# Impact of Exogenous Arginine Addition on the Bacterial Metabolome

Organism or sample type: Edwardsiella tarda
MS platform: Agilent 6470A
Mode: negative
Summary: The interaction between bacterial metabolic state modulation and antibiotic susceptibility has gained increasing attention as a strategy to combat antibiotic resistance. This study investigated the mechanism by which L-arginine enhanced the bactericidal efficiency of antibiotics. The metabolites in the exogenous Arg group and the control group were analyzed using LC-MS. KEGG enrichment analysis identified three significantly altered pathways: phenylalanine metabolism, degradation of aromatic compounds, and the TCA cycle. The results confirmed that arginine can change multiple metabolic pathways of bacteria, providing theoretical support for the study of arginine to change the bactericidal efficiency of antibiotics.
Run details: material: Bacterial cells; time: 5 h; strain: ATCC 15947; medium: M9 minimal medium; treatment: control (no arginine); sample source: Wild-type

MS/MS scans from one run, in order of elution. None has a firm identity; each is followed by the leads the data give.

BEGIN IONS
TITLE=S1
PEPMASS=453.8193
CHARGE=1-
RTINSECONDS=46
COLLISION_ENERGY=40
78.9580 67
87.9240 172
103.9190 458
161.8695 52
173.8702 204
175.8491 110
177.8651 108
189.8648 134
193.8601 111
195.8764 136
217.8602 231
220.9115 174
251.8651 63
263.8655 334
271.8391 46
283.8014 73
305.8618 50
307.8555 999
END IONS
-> Likely inorganic or metal-containing ion. The spectrum may be mixed.

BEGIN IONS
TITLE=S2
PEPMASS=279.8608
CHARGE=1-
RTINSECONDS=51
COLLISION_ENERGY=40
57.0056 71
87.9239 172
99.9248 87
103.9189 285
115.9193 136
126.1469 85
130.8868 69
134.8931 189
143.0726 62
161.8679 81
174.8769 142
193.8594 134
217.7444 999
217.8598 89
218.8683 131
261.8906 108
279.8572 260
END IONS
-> Likely inorganic or metal-containing ion.

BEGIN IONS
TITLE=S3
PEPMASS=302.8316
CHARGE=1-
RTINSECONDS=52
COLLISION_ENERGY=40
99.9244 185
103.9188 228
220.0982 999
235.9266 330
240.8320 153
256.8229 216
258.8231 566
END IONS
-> Likely inorganic or metal-containing ion.
